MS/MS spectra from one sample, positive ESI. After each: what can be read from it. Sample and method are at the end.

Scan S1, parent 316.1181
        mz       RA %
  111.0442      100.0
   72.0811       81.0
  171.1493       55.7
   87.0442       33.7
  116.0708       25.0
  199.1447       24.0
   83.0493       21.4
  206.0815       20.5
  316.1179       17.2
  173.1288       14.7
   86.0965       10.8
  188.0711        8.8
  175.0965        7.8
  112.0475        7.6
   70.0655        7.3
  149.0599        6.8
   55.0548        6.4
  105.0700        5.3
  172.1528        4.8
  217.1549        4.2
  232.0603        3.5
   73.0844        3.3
Fragments with one fitting formula: 173.1288 C8H17N2O2+, 171.1493 C9H19N2O+, 116.0708 C5H10NO2+, 111.0442 C6H7O2+, 105.0700 C8H9+, 87.0442 C4H7O2+, 86.0965 C5H12N+, 83.0493 C5H7O+, 72.0811 C4H10N+, 70.0655 C4H8N+, 55.0548 C4H7+. Formula: undetermined. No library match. tR 117 s.

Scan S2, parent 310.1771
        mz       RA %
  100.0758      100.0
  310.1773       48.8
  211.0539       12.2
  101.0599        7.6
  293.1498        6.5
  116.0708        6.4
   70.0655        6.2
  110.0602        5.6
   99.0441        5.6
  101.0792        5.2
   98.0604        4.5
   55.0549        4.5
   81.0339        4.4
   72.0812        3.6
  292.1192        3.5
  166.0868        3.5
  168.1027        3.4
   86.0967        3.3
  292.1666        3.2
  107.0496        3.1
Ion formula probably C15H24N3O4+. tR 136 s.
Structure candidates, most likely first: 2-amino-4-methoxy-5-(3-morpholin-4-ylpropoxy)benzamide, COc1cc(N)c(C(N)=O)cc1OCCCN1CCOCC1 as [M+H]+ 10% | 2-[(2-morpholin-4-ylacetyl)amino]-3-phenylpropanoic acid, O=C(CN1CCOCC1)NC(Cc1ccccc1)C(=O)O as [M+NH4]+ 9% | other 81%
Annotated peaks: 55.0549: C4H7+ | 70.0655: C4H8N+ | 81.0339: C5H5O+ | 98.0604: C5H8NO+ | 99.0441: C5H7O2+ | 100.0758: C5H10NO+ | 101.0599: C5H9O2+ | 110.0602: C6H8NO+ | 116.0708: C5H10NO2+ | 293.1498: C15H21N2O4+ (loss of NH3) | 310.1773: C15H24N3O4+ (precursor)

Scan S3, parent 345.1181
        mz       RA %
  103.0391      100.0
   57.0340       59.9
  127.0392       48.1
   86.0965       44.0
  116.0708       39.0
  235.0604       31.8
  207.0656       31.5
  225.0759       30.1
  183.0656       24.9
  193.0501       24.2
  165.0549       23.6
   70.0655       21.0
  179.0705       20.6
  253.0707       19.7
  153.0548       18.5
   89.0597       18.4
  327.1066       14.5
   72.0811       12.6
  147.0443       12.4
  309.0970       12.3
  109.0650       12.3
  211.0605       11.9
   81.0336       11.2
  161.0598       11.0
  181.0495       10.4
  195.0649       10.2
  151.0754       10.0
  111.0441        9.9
Losses from the precursor: 2 H2O to 309.0970, C6H10O5 to 183.0656, C6H12O6 to 165.0549. Fragments with one fitting formula: 153.0548 C8H9O3+, 127.0392 C6H7O3+, 116.0708 C5H10NO2+, 111.0441 C6H7O2+, 109.0650 C7H9O+, 103.0391 C4H7O3+, 89.0597 C4H9O2+, 86.0965 C5H12N+, 81.0336 C5H5O+, 72.0811 C4H10N+, 70.0655 C4H8N+, 57.0340 C3H5O+. Possible markers: 89.0597 (polyethylene glycol unit), 86.0965 (leucine or isoleucine immonium), 70.0655 (proline immonium). Formula: undetermined. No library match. tR 115 s.

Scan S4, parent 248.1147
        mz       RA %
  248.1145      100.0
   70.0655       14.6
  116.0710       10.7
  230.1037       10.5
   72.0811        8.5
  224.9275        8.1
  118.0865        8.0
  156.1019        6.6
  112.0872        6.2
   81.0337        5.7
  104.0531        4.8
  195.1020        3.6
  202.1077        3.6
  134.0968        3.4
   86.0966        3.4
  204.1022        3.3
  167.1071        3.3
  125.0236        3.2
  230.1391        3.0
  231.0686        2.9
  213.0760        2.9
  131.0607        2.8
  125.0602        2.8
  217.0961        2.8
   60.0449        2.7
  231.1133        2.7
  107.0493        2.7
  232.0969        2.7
Ion formula probably C11H14N5O2+. This scan alone may not settle the call. tR 54 s.
Annotated peaks: 60.0449: C2H6NO+ | 70.0655: C4H8N+ | 72.0811: C4H10N+ | 81.0337: C5H5O+ | 107.0493: C7H7O+ | 112.0872: C5H10N3+ | 116.0710: C5H10NO2+ | 125.0602: C7H9O2+ | 131.0607: C8H7N2+ | 134.0968: C9H12N+ | 217.0961: C10H11N5O+• | 230.1037: C11H12N5O+ (loss of H2O) | 248.1145: C11H14N5O2+ (precursor)

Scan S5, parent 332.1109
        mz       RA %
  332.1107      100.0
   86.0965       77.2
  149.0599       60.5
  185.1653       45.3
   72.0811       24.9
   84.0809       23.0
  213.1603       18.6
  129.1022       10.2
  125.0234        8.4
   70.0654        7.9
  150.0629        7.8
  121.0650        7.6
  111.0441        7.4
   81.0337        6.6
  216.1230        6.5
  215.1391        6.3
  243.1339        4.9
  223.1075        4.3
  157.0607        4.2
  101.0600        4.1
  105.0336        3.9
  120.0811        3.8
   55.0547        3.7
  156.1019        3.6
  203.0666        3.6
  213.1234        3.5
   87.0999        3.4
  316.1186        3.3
Ion formula probably C15H19NNaO6+. Another ion of the same compound would help confirm this. tR 45 s.
Annotated peaks: 55.0547: C4H7+ | 70.0654: C4H8N+ | 72.0811: C4H10N+ | 81.0337: C5H5O+ | 84.0809: C5H10N+ | 86.0965: C5H12N+ | 101.0600: C5H9O2+ | 105.0336: C7H5O+ | 111.0441: C6H7O2+ | 120.0811: C8H10N+ | 121.0650: C8H9O+ | 125.0234: C6H5O3+ | 149.0599: C9H9O2+ | 156.1019: C8H14NO2+ | 332.1107: C15H19NNaO6+ (precursor)

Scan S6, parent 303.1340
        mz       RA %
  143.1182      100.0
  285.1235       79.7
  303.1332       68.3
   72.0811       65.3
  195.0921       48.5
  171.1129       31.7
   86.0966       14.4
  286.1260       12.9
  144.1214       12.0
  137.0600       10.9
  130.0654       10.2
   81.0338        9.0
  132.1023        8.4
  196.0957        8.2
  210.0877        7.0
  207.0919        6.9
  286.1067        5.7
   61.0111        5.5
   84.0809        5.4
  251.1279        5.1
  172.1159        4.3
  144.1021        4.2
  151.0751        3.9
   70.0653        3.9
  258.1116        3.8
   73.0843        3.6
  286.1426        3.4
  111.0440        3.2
Ion formula probably C16H19N2O4+. This scan alone may not settle the call. tR 131 s.
Structure candidates for C16H18N2O4 [M+H]+, most likely first: Aspergillspin B, OCC(O)C(O)CC(O)c1nccc2c1[nH]c1ccccc12 39% | other 61%
Annotated peaks: 72.0811: C4H10N+ | 81.0338: C5H5O+ | 84.0809: C5H10N+ | 86.0966: C5H12N+ | 130.0654: C9H8N+ | 132.1023: C6H14NO2+ | 137.0600: C8H9O2+ | 144.1021: C7H14NO2+ | 171.1129: C8H15N2O2+ | 195.0921: C13H11N2+ | 207.0919: C14H11N2+ (loss of C2H8O4) | 285.1235: C16H17N2O3+ (loss of H2O) | 286.1067: C16H16NO4+ (loss of NH3) | 303.1332: C16H19N2O4+ (precursor)

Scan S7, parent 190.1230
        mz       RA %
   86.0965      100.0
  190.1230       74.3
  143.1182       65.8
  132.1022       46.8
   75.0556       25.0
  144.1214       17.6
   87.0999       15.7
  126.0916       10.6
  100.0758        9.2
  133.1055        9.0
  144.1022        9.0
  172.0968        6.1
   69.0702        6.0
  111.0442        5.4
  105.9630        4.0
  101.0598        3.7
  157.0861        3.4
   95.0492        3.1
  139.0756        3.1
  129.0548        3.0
Ion formula probably C12H16NO+. tR 34 s.

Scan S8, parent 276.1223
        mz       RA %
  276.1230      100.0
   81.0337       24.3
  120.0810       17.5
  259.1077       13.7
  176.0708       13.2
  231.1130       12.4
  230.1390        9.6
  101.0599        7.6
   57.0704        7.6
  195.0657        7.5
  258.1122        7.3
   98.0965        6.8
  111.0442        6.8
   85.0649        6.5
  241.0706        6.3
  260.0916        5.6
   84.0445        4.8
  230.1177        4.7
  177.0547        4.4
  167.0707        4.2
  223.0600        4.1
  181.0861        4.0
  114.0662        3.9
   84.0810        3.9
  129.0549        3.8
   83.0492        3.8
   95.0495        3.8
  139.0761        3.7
Ion formula probably C15H18NO4+. This scan alone may not settle the call. tR 85 s.
Annotated peaks: 57.0704: C4H9+ | 81.0337: C5H5O+ | 83.0492: C5H7O+ | 84.0445: C4H6NO+ | 84.0810: C5H10N+ | 85.0649: C5H9O+ | 95.0495: C6H7O+ | 98.0965: C6H12N+ | 101.0599: C5H9O2+ | 111.0442: C6H7O2+ | 120.0810: C8H10N+ | 129.0549: C6H9O3+ | 139.0761: C8H11O2+ | 167.0707: C9H11O3+ | 176.0708: C10H10NO2+ | 177.0547: C10H9O3+ (loss of C5H9NO) | 181.0861: C10H13O3+ (loss of C5H5NO) | 195.0657: C10H11O4+ (loss of C5H7N) | 230.1177: C14H16NO2+ (loss of CH2O2) | 258.1122: C15H16NO3+ (loss of H2O) | 260.0916: C14H14NO4+ (loss of CH4) | 276.1230: C15H18NO4+ (precursor)

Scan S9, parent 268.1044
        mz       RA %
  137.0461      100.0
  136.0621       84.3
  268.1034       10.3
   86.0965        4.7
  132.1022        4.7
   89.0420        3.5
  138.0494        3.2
Likely Adenosine, Nc1ncnc2c1ncn2C1OC(CO)C(O)C1O (C10H13N5O4, [M+H]+). Class: Purine nucleosides. tR 21 s.
Structure candidates for C10H13N5O4 [M+H]+, most likely first: Adenosine, Nc1ncnc2c1ncn2C1OC(CO)C(O)C1O 78% | other 22%
Annotated peaks: 136.0621: C5H6N5+ protonated adenine | 137.0461: C5H5N4O+ | 268.1034: C10H14N5O4+ (precursor)

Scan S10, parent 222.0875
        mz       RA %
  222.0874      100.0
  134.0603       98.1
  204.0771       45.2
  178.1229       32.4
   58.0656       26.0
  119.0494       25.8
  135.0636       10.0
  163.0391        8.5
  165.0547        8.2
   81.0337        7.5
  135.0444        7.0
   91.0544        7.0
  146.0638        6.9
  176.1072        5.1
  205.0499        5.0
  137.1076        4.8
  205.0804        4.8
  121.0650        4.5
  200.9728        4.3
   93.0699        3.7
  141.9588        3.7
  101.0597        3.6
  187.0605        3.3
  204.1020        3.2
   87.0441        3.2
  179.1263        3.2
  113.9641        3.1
C10H12N3O3+; most likely C10H11N3O3 as [M+H]+. No structure assigned. tR 50 s.
Annotated peaks: 58.0656: C3H8N+ | 81.0337: C5H5O+ | 91.0544: C7H7+ | 119.0494: C8H7O+ | 121.0650: C8H9O+ | 134.0603: C8H8NO+ (loss of C2H4N2O2) | 135.0444: C8H7O2+ (loss of C2H5N3O) | 163.0391: C9H7O3+ (loss of CH5N3) | 165.0547: C9H9O3+ (loss of CH3N3) | 204.0771: C10H10N3O2+ (loss of H2O) | 222.0874: C10H12N3O3+ (precursor)

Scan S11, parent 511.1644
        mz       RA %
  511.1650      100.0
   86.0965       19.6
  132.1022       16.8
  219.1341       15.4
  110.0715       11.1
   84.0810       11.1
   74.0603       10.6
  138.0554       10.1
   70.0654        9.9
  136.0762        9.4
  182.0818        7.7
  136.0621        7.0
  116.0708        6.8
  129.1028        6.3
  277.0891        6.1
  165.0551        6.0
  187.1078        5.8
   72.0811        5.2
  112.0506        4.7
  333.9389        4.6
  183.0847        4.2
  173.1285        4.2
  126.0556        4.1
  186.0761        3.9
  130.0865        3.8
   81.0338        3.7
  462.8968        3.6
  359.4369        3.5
Fragments with one fitting formula: 173.1285 C8H17N2O2+, 138.0554 C7H8NO2+, 136.0762 C8H10NO+, 136.0621 C5H6N5+, 132.1022 C6H14NO2+, 130.0865 C6H12NO2+, 129.1028 C6H13N2O+, 126.0556 C6H8NO2+, 116.0708 C5H10NO2+, 112.0506 C4H6N3O+, 110.0715 C5H8N3+, 86.0965 C5H12N+, 84.0810 C5H10N+, 81.0338 C5H5O+, 74.0603 C3H8NO+, 72.0811 C4H10N+, 70.0654 C4H8N+. Possible markers: 136.0762 (tyrosine immonium), 136.0621 (protonated adenine), 110.0715 (histidine immonium). Formula candidates: C25H27N4O6S+, score 0.08. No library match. tR 21 s.

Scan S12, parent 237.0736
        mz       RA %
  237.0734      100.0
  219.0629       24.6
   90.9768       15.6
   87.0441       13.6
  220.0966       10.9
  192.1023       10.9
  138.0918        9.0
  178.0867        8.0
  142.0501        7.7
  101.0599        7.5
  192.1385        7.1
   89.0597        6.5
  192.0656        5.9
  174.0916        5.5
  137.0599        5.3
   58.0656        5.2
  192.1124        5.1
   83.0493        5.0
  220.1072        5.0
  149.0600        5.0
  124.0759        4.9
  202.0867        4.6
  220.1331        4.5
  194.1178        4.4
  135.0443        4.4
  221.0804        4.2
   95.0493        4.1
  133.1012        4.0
Losses from the precursor: H2O to 219.0629. Fragments with one fitting formula: 142.0501 C6H8NO3+, 101.0599 C5H9O2+, 95.0493 C6H7O+, 89.0597 C4H9O2+, 87.0441 C4H7O2+, 83.0493 C5H7O+, 58.0656 C3H8N+. Possible markers: 89.0597 (polyethylene glycol unit). Formula: undetermined. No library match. tR 89 s.

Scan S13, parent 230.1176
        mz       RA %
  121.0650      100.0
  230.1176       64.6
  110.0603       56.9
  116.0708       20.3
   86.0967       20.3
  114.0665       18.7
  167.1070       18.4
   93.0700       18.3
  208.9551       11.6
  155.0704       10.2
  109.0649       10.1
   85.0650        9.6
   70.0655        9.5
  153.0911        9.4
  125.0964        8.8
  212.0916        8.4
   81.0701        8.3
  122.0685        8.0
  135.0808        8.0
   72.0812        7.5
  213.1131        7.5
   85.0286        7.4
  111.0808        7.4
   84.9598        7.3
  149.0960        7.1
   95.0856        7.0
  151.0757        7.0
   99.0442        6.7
C14H16NO2+; most likely C14H15NO2 as [M+H]+. No structure assigned. tR 98 s.
Structure candidates for C14H15NO2 [M+H]+, most likely first: Oc1ccc(CCNc2ccc(O)cc2)cc1 (in silico) 12% | other 88%
Annotated peaks: 70.0655: C4H8N+ | 72.0812: C4H10N+ | 81.0701: C6H9+ | 85.0286: C4H5O2+ | 85.0650: C5H9O+ | 93.0700: C7H9+ | 95.0856: C7H11+ | 99.0442: C5H7O2+ | 109.0649: C7H9O+ | 110.0603: C6H8NO+ | 111.0808: C7H11O+ | 116.0708: C5H10NO2+ | 121.0650: C8H9O+ | 125.0964: C8H13O+ | 135.0808: C9H11O+ (loss of C5H5NO) | 149.0960: C10H13O+ (loss of C4H3NO) | 151.0757: C9H11O2+ (loss of C5H5N) | 153.0911: C9H13O2+ (loss of C5H3N) | 230.1176: C14H16NO2+ (precursor)

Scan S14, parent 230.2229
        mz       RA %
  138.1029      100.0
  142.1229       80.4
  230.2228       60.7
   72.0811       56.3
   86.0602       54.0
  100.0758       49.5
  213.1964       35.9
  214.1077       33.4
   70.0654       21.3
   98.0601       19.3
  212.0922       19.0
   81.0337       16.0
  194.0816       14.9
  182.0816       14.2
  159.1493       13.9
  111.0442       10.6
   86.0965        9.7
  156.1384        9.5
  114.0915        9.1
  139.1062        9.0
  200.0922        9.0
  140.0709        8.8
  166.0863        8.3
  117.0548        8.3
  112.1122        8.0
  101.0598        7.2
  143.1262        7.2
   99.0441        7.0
C12H28N3O+; most likely C12H27N3O as [M+H]+. No structure assigned. This scan alone may not settle the call. tR 26 s.
Annotated peaks: 70.0654: C4H8N+ | 72.0811: C4H10N+ | 81.0337: C5H5O+ | 86.0602: C4H8NO+ | 86.0965: C5H12N+ | 98.0601: C5H8NO+ | 100.0758: C5H10NO+ | 112.1122: C7H14N+ | 114.0915: C6H12NO+ | 142.1229: C8H16NO+ (loss of C4H12N2) | 156.1384: C9H18NO+ (loss of C3H10N2) | 159.1493: C8H19N2O+ (loss of C4H9N) | 213.1964: C12H25N2O+ (loss of NH3) | 230.2228: C12H28N3O+ (precursor)

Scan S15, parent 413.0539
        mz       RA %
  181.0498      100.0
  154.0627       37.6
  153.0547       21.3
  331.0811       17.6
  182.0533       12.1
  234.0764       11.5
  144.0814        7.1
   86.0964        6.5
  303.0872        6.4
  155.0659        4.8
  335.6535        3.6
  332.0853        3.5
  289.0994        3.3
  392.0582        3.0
Fragments with one fitting formula: 153.0547 C8H9O3+, 144.0814 C10H10N+, 86.0964 C5H12N+. Formula: undetermined. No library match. tR 94 s.

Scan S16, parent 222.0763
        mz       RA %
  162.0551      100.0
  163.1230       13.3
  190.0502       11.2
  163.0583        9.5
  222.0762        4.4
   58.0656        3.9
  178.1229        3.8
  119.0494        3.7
C11H12NO4+; most likely C11H11NO4 as [M+H]+. No structure assigned. tR 118 s.
Annotated peaks: 162.0551: C9H8NO2+ (loss of C2H4O2) | 190.0502: C10H8NO3+ (loss of CH4O) | 222.0762: C11H12NO4+ (precursor)

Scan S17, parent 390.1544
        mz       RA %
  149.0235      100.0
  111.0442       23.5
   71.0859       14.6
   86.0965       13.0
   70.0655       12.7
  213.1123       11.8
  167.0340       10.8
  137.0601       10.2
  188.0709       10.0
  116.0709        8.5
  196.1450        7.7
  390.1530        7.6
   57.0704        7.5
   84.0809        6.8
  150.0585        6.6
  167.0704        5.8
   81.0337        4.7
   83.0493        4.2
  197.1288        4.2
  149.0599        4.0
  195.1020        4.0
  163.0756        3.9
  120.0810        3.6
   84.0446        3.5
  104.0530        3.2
Ion formula probably C20H24NO7+. tR 131 s.
Annotated peaks: 57.0704: C4H9+ | 70.0655: C4H8N+ | 71.0859: C5H11+ | 81.0337: C5H5O+ | 83.0493: C5H7O+ | 84.0809: C5H10N+ | 86.0965: C5H12N+ | 111.0442: C6H7O2+ | 116.0709: C5H10NO2+ | 137.0601: C8H9O2+ | 149.0235: C8H5O3+ | 149.0599: C9H9O2+ | 167.0340: C8H7O4+ | 167.0704: C9H11O3+ | 188.0709: C11H10NO2+ | 213.1123: C11H17O4+ | 390.1530: C20H24NO7+ (precursor)

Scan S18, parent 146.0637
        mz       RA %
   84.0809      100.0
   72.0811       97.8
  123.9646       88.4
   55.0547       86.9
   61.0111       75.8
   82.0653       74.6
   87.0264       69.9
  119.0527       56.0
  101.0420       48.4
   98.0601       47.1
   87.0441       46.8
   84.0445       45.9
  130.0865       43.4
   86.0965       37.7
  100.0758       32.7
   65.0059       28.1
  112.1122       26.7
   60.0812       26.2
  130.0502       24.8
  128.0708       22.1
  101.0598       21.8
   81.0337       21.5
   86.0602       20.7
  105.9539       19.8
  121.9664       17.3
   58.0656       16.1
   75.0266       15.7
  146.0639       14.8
C6H12NOS+; most likely C6H11NOS as [M+H]+. No structure assigned. tR 31 s.
Annotated peaks: 55.0547: C4H7+ (loss of C2H5NOS) | 58.0656: C3H8N+ (loss of C3H4OS) | 60.0812: C3H10N+ (loss of C3H2OS) | 61.0111: C2H5S+ (loss of C4H7NO) | 65.0059: CH5OS+ (loss of C5H7N) | 72.0811: C4H10N+ (loss of C2H2OS) | 75.0266: C3H7S+ (loss of C3H5NO) | 81.0337: C5H5O+ (loss of CH7NS) | 82.0653: C5H8N+ (loss of CH4OS) | 84.0445: C4H6NO+ (loss of C2H6S) | 84.0809: C5H10N+ (loss of CH2OS) | 86.0602: C4H8NO+ (loss of C2H4S) | 86.0965: C5H12N+ (loss of COS) | 87.0264: C4H7S+ (loss of C2H5NO) | 98.0601: C5H8NO+ (loss of CH4S) | 100.0758: C5H10NO+ (loss of CH2S) | 101.0420: C5H9S+ (loss of CH3NO) | 119.0527: C5H11OS+ (loss of HCN) | 146.0639: C6H12NOS+ (precursor)

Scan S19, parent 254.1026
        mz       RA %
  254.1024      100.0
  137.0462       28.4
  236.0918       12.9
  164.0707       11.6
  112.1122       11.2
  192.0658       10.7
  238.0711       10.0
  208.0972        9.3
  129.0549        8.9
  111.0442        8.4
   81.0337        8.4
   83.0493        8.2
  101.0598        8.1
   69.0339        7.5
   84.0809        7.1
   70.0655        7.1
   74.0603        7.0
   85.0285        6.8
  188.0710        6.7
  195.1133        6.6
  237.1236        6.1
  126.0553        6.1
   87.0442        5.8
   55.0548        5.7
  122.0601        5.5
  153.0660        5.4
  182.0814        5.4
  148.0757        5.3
The ion is C12H16NO5+. Another ion of the same compound would help confirm this. tR 26 s.
Annotated peaks: 55.0548: C4H7+ | 69.0339: C4H5O+ | 70.0655: C4H8N+ | 74.0603: C3H8NO+ | 81.0337: C5H5O+ | 83.0493: C5H7O+ | 84.0809: C5H10N+ | 85.0285: C4H5O2+ | 87.0442: C4H7O2+ | 101.0598: C5H9O2+ | 111.0442: C6H7O2+ | 122.0601: C7H8NO+ | 126.0553: C6H8NO2+ | 129.0549: C6H9O3+ | 148.0757: C9H10NO+ | 164.0707: C9H10NO2+ (loss of C3H6O3) | 182.0814: C9H12NO3+ (loss of C3H4O2) | 188.0710: C11H10NO2+ (loss of CH6O3) | 192.0658: C10H10NO3+ (loss of C2H6O2) | 208.0972: C11H14NO3+ (loss of CH2O2) | 236.0918: C12H14NO4+ (loss of H2O) | 238.0711: C11H12NO5+ (loss of CH4) | 254.1024: C12H16NO5+ (precursor)

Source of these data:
Organism or sample type: Homo sapiens
Mass spectrometer: Q Exactive
Study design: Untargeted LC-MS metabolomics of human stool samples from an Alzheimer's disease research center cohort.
Material: stool
Study: U19 Stanford ADRC Samples
